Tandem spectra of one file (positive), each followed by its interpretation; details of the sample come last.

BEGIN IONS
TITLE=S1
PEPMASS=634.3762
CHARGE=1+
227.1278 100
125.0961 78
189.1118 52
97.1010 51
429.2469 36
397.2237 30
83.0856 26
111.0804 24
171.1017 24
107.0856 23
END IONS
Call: C31H56NO12+; most likely C31H52O12 as [M+NH4]+. No structure assigned. Confidence 0.84. Observed at 6.2 min.
Peak formulas, by exact mass: 83.0856 = C6H11+; 97.1010 = C7H13+; 107.0856 = C8H11+; 111.0804 = C7H11O+; 125.0961 = C8H13O+; 171.1017 = C9H15O3+; 189.1118 = C9H17O4+; 227.1278 = C12H19O4+; 429.2469 = C22H37O8+

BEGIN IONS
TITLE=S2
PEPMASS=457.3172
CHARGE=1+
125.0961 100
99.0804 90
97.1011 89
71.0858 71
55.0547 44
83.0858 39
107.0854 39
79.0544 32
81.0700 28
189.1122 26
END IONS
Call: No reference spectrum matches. Tentative formulas, best first: C24H46N2O4P+ 0.25. Small ions: 125.0961 C8H13O+, 107.0854 C8H11+, 99.0804 C6H11O+, 97.1011 C7H13+, 83.0858 C6H11+, 81.0700 C6H9+, 79.0544 C6H7+, 71.0858 C5H11+, 55.0547 C4H7+. Observed at 6.4 min.

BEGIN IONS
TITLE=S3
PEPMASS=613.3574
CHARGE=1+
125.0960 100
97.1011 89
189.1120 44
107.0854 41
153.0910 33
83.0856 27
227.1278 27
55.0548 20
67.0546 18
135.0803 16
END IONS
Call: Best ion formula, uncertain: C32H53O11+. Confidence 0.81. Observed at 6.4 min.
Peak formulas, by exact mass: 55.0548 = C4H7+; 67.0546 = C5H7+; 83.0856 = C6H11+; 97.1011 = C7H13+; 107.0854 = C8H11+; 125.0960 = C8H13O+; 135.0803 = C9H11O+; 153.0910 = C9H13O2+; 189.1120 = C9H17O4+; 227.1278 = C12H19O4+

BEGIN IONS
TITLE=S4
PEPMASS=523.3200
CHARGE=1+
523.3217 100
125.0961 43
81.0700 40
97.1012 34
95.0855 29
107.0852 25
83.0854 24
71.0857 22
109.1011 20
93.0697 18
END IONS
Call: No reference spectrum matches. Tentative formulas, best first: C28H47N2O5S+ 0.10. Small ions: 125.0961 C8H13O+, 109.1011 C8H13+, 107.0852 C8H11+, 97.1012 C7H13+, 95.0855 C7H11+, 93.0697 C7H9+, 83.0854 C6H11+, 81.0700 C6H9+, 71.0857 C5H11+. Observed at 6.6 min.

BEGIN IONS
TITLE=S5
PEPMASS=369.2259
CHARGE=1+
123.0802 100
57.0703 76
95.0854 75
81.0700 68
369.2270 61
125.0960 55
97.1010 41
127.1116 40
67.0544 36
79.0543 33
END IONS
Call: C20H33O6+; most likely C20H32O6 as [M+H]+. No structure assigned. Confidence 0.74. Observed at 6.7 min.
Peak formulas, by exact mass: 57.0703 = C4H9+; 67.0544 = C5H7+; 79.0543 = C6H7+; 81.0700 = C6H9+; 95.0854 = C7H11+; 97.1010 = C7H13+; 123.0802 = C8H11O+; 125.0960 = C8H13O+; 127.1116 = C8H15O+; 369.2270 = C20H33O6+ (precursor)

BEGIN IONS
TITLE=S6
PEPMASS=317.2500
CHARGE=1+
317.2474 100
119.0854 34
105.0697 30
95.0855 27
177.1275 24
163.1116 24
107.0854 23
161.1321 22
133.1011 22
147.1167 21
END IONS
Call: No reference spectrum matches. Tentative formulas, best first: C18H37O2S+ 0.88. The first would be C18H36O2S as [M+H]+. If C18H37O2S+: fragment formulas: 161.1321 C12H17+, 147.1167 C11H15+, 133.1011 C10H13+, 119.0854 C9H11+, 107.0854 C8H11+, 105.0697 C8H9+, 95.0855 C7H11+. Observed at 6.7 min.

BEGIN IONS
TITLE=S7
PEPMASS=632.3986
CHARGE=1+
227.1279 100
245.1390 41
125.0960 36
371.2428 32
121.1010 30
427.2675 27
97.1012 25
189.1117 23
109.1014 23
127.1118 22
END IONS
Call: Best ion formula, uncertain: C32H58NO11+. Observed at 6.8 min.
Peak formulas, by exact mass: 97.1012 = C7H13+; 109.1014 = C8H13+; 121.1010 = C9H13+; 125.0960 = C8H13O+; 127.1118 = C8H15O+; 189.1117 = C9H17O4+; 227.1279 = C12H19O4+; 245.1390 = C12H21O5+; 371.2428 = C20H35O6+; 427.2675 = C23H39O7+

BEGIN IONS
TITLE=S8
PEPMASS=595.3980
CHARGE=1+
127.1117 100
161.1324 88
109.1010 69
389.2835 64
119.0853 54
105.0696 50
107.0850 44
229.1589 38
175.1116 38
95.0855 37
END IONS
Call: Best ion formula, uncertain: C37H55O6+. A better scan would help confirm this. Confidence 0.76. Observed at 6.8 min.
Peak formulas, by exact mass: 95.0855 = C7H11+; 105.0696 = C8H9+; 107.0850 = C8H11+; 109.1010 = C8H13+; 119.0853 = C9H11+; 127.1117 = C8H15O+; 161.1324 = C12H17+; 175.1116 = C12H15O+; 229.1589 = C16H21O+; 389.2835 = C28H37O+

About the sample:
Organism or sample type: Homo sapiens
Acquired on: Q Exactive
Sample metadata: treatment: sleep restriction/sleep loss; method: C18 reverse phase, positive mode, Q Exactive; extract: ethanol-water (9:1); time: visit 2; material: stool
Study: ONR Primary - Stool
MassIVE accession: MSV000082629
